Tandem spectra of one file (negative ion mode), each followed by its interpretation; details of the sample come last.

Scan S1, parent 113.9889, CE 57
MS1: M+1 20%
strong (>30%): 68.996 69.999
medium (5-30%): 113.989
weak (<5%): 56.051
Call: [M-H]- of C2HF3O2, probably Trifluoroacetic acid, O=C(O)C(F)(F)F. Likely class: Carboxylic acids and derivatives. What was isolated is the M+1 isotope of that ion. (p = 0.72). Retention time: 68 s.

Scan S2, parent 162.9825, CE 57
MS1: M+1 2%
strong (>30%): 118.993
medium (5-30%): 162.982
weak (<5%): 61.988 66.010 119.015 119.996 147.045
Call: [M-H]- of C3HF5O2, probably PFPrA, O=C(O)C(F)(F)C(F)(F)F. (p = 0.85). Retention time: 66 s.
Peak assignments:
- 162.982 = precursor
- 118.993 = C2F5- (CO2 lost)
Candidates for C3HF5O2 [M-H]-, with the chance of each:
- PFPrA, O=C(O)C(F)(F)C(F)(F)F: 0.85
- not listed: 0.15

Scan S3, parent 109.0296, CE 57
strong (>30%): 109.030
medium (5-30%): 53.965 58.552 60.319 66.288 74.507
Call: Ion formula C6H5O2-; adduct and structure open. A better scan would help confirm this. Retention time: 68 s.

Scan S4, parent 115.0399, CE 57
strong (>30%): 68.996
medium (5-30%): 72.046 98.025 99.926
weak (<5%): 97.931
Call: Tentative composition C5H7O3-. Much of the strong signal is not assigned to this ion. The spectrum may be mixed. Retention time: 67 s.

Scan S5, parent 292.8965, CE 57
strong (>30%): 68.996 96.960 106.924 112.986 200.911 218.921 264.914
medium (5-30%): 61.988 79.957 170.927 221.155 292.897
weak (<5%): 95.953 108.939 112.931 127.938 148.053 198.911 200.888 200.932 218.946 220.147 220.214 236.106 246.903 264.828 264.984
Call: Reads as inorganic or metal-containing ion. (p = 0.80). Retention time: 70 s.

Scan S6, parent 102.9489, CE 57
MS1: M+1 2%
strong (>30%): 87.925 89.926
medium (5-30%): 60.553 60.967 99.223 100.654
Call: Reads as inorganic or metal-containing ion. A better scan would help confirm this. (p = 0.78). Retention time: 74 s.

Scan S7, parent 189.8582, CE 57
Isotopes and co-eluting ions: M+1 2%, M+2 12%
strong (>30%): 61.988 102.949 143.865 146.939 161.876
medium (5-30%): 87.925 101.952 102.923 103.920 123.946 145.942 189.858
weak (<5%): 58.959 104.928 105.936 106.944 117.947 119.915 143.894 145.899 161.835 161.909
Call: Reads as inorganic or metal-containing ion. (p = 0.80). Retention time: 72 s.

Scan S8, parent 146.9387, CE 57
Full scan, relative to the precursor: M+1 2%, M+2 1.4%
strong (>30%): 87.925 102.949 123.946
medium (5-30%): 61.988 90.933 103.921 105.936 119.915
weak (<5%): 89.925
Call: Reads as inorganic or metal-containing ion. (p = 0.80). Retention time: 72 s.

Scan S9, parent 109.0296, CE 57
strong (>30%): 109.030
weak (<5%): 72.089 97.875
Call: Ion formula C6H5O2-; adduct and structure open. A better scan would help confirm this. Retention time: 73 s.

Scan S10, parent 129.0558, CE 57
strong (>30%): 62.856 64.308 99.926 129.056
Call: Ion formula C6H9O3-; adduct and structure open. A better scan would help confirm this. Retention time: 68 s.

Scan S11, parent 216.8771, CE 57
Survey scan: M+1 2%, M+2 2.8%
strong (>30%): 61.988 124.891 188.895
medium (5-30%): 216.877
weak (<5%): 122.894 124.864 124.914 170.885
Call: Reads as inorganic or metal-containing ion. (p = 0.80). Retention time: 72 s.

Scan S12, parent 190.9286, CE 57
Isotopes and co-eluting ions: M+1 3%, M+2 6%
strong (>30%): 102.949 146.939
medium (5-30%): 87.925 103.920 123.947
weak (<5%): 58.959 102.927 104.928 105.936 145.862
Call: Reads as inorganic or metal-containing ion. (p = 0.80). Retention time: 73 s.

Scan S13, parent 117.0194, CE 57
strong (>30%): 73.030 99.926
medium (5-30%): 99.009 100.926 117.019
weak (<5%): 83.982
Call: [M-H]- of C4H6O4, probably Succinic acid, O=C(O)CCC(=O)O. The spectrum may be mixed. Retention time: 71 s.

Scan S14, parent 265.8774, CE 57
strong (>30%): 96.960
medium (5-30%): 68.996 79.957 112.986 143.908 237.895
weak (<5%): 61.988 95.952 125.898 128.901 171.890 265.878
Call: Reads as inorganic or metal-containing ion. (p = 0.80) The spectrum may be mixed. Retention time: 70 s.

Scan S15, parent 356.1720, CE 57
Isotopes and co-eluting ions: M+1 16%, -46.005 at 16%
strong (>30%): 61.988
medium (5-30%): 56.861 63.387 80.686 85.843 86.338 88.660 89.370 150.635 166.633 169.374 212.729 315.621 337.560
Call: Tentative composition C17H26NO7-. A better scan would help confirm this. Much of the strong signal is not assigned to this ion. Retention time: 66 s.

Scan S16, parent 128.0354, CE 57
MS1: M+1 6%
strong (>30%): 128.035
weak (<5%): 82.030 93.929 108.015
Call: Ion formula C5H6NO3-; adduct and structure open. Retention time: 72 s.

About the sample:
Source given for the study: Eggerthella lenta
Acquired on: Thermo Q Exactive HF hybrid Orbitrap
Sample metadata: time: 44; chromatography: HILIC; ACQUITY UPLC BEH Amide (150 x 2.1mm,1.7um); strain: c; arg group: HR; sample: HR_c_TP3i_1
Study: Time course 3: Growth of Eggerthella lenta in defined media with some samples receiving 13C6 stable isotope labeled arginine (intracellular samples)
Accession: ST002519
